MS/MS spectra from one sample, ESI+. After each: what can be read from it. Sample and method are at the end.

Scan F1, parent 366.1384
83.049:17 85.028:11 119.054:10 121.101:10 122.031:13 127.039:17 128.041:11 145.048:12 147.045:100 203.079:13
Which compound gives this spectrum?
Tentative composition C14H24NO10+. Another ion of the same compound would help confirm this. (p = 0.54). Elutes at 2.0 min.
Fragment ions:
- 147.045: C9H7O2+
- 145.048: C6H9O4+
- 127.039: C6H7O3+
- 121.101: C9H13+
- 85.028: C4H5O2+
- 83.049: C5H7O+

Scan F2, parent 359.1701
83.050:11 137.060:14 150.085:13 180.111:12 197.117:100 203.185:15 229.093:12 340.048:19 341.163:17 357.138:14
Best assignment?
Precursor loses C6H10O5 to 197.117. Candidate ion formulas, none certain: C18H23N4O4+, score 0.15. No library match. Elutes at 2.0 min.

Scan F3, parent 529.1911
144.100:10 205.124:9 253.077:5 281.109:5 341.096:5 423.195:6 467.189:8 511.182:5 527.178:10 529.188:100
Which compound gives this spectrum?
Tentative composition C22H34NaO13+. Another ion of the same compound would help confirm this. Elutes at 1.7 min.

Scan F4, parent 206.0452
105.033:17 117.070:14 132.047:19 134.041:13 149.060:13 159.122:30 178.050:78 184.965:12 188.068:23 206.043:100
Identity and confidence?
Ion formula C10H8NO4+; adduct and structure open. Elutes at 1.4 min.

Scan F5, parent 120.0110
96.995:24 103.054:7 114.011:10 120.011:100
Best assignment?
Tentative composition C3H6NO2S+. A better scan would help confirm this. Elutes at 0.8 min.

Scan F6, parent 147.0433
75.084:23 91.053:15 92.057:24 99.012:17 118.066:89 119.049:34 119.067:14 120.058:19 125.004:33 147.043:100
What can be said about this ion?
Ion formula C9H7O2+; adduct and structure open. A better scan would help confirm this. Elutes at 1.3 min.

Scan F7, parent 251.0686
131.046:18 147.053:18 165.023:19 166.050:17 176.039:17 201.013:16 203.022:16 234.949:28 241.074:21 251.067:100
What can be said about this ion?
Ion formula C14H12NaO3+; adduct and structure open. Another ion of the same compound would help confirm this. Some main peaks are unassigned, so the spectrum may be mixed. Elutes at 1.8 min.

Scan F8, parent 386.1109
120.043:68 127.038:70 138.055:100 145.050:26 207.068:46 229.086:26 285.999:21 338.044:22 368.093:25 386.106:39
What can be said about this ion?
No formula scored well. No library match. Elutes at 2.0 min.

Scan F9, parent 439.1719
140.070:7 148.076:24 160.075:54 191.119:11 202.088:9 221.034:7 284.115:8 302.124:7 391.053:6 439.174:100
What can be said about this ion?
Ion C20H27N2O9+, likely [M+H]+ of C20H26N2O9; structure open. A better scan would help confirm this. (p = 0.93). Elutes at 1.4 min.
Ranked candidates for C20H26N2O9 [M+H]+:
- CNCCc1c[nH]c2ccc(OC3OC(COC(=O)CC(=O)O)C(O)C(O)C3O)cc12 (in silico), p=16%
- something else, p=84%
Fragment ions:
- 439.174: C20H27N2O9+ precursor
- 302.124: C13H20NO7+
- 202.088: C12H12NO2+
- 191.119: C11H15N2O+
- 160.075: C10H10NO+
- 148.076: C9H10NO+
- 140.070: C7H10NO2+

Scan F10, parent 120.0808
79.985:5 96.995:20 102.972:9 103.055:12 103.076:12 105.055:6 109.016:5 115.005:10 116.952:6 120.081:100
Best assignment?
Tentative composition C8H10N+. Elutes at 0.7 min.

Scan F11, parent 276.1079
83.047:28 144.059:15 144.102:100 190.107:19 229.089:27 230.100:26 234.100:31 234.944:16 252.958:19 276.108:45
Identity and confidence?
Tentative composition C11H18NO7+. Some main peaks are unassigned, so the spectrum may be mixed. Elutes at 1.4 min.

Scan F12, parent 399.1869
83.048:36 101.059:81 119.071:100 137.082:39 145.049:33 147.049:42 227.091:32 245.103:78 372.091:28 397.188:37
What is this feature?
No formula scored well. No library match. Elutes at 1.3 min.

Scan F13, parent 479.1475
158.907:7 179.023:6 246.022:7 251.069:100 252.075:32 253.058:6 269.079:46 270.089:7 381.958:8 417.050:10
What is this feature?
Ion formula C28H24NaO6+; adduct and structure open. A better scan would help confirm this. (p = 0.97). Elutes at 0.6 min.

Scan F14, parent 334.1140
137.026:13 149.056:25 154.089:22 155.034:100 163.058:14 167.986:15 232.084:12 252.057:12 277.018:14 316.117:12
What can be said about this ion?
Tentative composition C13H20NO9+. A better scan would help confirm this. Some main peaks are unassigned, so the spectrum may be mixed. Elutes at 1.1 min.

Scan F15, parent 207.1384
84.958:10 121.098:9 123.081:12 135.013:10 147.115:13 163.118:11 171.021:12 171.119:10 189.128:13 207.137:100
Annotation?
Ion formula C13H19O2+; adduct and structure open. Elutes at 1.9 min.

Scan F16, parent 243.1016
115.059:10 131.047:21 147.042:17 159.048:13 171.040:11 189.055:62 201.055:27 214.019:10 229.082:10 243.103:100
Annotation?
Ion formula C15H15O3+; adduct and structure open. Elutes at 1.6 min.

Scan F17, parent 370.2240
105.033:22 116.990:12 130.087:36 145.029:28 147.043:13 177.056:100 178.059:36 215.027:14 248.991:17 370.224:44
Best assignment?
Small ions: 130.087 C6H12NO2+. No formula scored well. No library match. Elutes at 1.6 min.

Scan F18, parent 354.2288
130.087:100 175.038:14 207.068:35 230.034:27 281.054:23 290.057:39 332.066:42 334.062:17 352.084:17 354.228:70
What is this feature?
Small ions: 130.087 C6H12NO2+. No formula scored well. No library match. Elutes at 2.0 min.

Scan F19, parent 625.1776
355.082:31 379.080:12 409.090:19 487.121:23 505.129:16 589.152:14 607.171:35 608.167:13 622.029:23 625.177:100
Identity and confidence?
Ion formula C28H33O16+; adduct and structure open. (p = 0.98). Elutes at 2.0 min.
Fragment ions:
- 625.177: C28H33O16+ precursor
- 589.152: C28H29O14+ (loss of 2 H2O)
- 487.121: C24H23O11+
- 355.082: C19H15O7+

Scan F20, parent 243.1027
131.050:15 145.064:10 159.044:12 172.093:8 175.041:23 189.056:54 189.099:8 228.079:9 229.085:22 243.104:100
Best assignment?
Precursor loses C5H8 to 175.041. No formula scored well. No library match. Elutes at 1.0 min.

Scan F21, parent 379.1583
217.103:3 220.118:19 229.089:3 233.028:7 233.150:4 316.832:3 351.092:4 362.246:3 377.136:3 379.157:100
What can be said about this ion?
Precursor loses C6H10O5 to 217.103. No formula scored well. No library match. Elutes at 1.3 min.

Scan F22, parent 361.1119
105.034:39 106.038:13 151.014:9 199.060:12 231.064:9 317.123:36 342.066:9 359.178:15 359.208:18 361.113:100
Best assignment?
Tentative composition C15H21O10+. The call may need more than this one scan. Elutes at 1.4 min.

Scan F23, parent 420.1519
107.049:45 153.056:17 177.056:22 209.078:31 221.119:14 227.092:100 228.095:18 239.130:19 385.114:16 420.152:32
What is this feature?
Tentative composition C17H26NO11+. A better scan would help confirm this. (p = 0.68). Elutes at 1.5 min.
Fragment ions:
- 420.152: C17H26NO11+ precursor
- 385.114: C17H21O10+ (loss of H2O + NH3)
- 227.092: C11H15O5+
- 107.049: C7H7O+

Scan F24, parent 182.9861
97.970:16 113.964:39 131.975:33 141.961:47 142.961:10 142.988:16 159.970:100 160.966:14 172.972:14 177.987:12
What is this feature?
Reads as inorganic or metal-containing ion. (p = 0.80). Elutes at 1.0 min.

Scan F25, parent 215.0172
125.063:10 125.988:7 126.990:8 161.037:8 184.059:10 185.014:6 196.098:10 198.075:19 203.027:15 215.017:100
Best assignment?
Tentative composition C6H8NaO7+. Another ion of the same compound would help confirm this. Elutes at 0.4 min.

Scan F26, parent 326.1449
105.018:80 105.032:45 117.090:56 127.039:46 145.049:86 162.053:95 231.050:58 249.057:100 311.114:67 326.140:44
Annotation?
Tentative composition C12H24NO9+. A better scan would help confirm this. (p = 0.85). Elutes at 1.4 min.
Fragment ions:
- 231.050: C9H11O7+ (loss of C3H13NO2)
- 162.053: C9H8NO2+
- 145.049: C6H9O4+
- 127.039: C6H7O3+
- 117.090: C6H13O2+
- 105.018: C3H5O4+

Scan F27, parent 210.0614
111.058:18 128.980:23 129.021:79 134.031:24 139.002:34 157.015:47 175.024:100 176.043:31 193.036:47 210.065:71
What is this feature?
Precursor loses NH3 to 193.036, H2O + NH3 to 175.024. No formula scored well. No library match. Elutes at 0.3 min.

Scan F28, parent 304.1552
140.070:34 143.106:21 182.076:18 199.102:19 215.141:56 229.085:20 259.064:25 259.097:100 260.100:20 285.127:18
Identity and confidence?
Tentative composition C17H22NO4+. A better scan would help confirm this. Some main peaks are unassigned, so the spectrum may be mixed. Elutes at 1.4 min.

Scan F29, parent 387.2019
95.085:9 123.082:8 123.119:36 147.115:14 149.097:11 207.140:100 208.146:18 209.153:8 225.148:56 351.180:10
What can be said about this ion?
Tentative composition C19H31O8+. Elutes at 1.9 min.

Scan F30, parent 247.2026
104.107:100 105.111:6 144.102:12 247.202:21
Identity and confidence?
Tentative composition C12H27N2O3+. (p = 0.67). Elutes at 0.3 min.
Fragment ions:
- 247.202: C12H27N2O3+ precursor
- 144.102: C7H14NO2+
- 104.107: C5H14NO+

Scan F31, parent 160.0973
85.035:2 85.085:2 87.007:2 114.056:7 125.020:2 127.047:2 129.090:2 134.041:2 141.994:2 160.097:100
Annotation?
Tentative composition C7H14NO3+. Elutes at 0.3 min.

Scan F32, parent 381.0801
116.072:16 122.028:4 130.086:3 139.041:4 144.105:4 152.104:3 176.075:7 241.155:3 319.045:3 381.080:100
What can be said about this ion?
Tentative composition C12H22KO11+. Another ion of the same compound would help confirm this. Elutes at 0.3 min.

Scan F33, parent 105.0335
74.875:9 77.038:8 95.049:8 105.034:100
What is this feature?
Tentative composition C7H5O+. Possibly formed in the source. Elutes at 1.2 min.

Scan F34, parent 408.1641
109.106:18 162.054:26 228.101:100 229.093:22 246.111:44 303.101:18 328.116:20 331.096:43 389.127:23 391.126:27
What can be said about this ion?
Tentative composition C20H26NO8+. A better scan would help confirm this. Elutes at 2.0 min.

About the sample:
Organism or sample type: Citrus sinensis
Acquired on: maXis 4G
Preparation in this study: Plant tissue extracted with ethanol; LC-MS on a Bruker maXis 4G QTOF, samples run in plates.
Material: Leaf
Hlb disease rating: 2
Strain: Parson Brown
Genotype: rootstock: Sour Orange
Health: Survivor
Project: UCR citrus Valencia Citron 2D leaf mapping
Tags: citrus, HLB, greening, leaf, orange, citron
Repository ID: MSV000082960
